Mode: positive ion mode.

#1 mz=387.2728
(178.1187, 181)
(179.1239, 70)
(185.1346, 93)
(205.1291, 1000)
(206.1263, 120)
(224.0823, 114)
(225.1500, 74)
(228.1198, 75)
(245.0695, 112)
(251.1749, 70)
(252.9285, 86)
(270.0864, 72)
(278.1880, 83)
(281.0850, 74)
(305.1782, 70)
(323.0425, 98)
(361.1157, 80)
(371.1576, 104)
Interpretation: The ion is C20H36N4NaO2+. This scan alone may not settle the call. RT 218 s.

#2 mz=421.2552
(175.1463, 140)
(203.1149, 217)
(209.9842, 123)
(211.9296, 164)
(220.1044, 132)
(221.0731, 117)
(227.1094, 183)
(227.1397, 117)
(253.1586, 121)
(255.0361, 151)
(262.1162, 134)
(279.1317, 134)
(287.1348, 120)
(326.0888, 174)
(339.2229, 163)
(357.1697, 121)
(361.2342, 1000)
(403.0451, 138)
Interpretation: Ion formula probably C22H38NaO6+. Much of the strong signal is not assigned to this ion. RT 271 s.

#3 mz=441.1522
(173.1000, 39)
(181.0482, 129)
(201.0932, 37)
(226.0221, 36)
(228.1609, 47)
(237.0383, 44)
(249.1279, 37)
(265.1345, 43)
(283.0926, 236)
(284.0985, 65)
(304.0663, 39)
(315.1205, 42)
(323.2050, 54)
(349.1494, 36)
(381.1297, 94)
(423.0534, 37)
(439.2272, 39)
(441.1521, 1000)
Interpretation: Ion formula probably C22H26NaO8+. RT 274 s.

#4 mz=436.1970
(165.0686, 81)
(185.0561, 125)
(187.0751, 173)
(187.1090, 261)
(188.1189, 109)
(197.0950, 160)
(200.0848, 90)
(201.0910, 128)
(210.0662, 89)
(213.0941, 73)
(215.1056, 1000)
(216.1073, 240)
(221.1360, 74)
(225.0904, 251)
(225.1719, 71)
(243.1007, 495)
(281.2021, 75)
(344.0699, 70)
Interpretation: Ion formula probably C22H30NO8+. (p = 0.58). RT 275 s.
Ranked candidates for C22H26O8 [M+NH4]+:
18% C=C1C(=O)OC2C=C(C)C(OC(C)=O)CC=C(C=O)CC(OC(=O)C(C)=CCO)C12
5% C=C1C(=O)OC2C=C(CO)C=CC3OC3(C)CC(OC(=O)C(C)=CCOC(C)=O)C12
77% other
Assigned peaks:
187.0751: C12H11O2+
188.1189: C13H16O+•
197.0950: C14H13O+
201.0910: C13H13O2+
215.1056: C14H15O2+
225.0904: C15H13O2+
243.1007: C15H15O3+

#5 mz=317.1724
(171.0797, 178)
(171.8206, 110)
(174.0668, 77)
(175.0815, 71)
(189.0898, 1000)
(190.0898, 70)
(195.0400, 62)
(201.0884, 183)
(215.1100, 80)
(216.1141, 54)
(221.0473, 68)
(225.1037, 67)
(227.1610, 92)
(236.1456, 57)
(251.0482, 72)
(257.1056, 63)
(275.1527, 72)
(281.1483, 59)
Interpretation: Ion formula probably C17H26NaO4+. RT 279 s.

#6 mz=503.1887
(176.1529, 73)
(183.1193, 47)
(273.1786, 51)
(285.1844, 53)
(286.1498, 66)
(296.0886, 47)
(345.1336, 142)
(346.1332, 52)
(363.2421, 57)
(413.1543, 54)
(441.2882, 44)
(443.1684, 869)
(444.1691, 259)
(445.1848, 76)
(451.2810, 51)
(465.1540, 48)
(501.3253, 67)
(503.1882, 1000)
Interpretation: Ion formula probably C24H32NaO10+. (p = 0.84). RT 281 s.
Assigned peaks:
285.1844: C19H25O2+
345.1336: C19H21O6+
443.1684: C22H28NaO8+ (loss of C2H4O2)
503.1882: precursor

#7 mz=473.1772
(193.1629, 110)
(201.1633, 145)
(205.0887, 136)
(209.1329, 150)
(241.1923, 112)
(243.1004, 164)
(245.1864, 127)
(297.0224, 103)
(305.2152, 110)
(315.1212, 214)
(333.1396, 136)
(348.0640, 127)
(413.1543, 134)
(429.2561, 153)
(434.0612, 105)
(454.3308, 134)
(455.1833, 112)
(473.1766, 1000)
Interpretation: Ion formula probably C23H30NaO9+. This scan alone may not settle the call. RT 285 s.

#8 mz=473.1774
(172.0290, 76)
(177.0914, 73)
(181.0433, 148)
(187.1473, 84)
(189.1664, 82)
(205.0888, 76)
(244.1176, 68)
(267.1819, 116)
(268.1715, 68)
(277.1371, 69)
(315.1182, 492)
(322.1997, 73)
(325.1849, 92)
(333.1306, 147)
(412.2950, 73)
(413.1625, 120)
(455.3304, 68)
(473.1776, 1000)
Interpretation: Ion formula probably C23H30NaO9+. This scan alone may not settle the call. RT 286 s.

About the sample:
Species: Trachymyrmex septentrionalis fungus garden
Instrument: maXis
Material: fungus garden
Method: C18 reversed phase, ESI, maXis Q-TOF
Extract: dichloromethane/methanol
Data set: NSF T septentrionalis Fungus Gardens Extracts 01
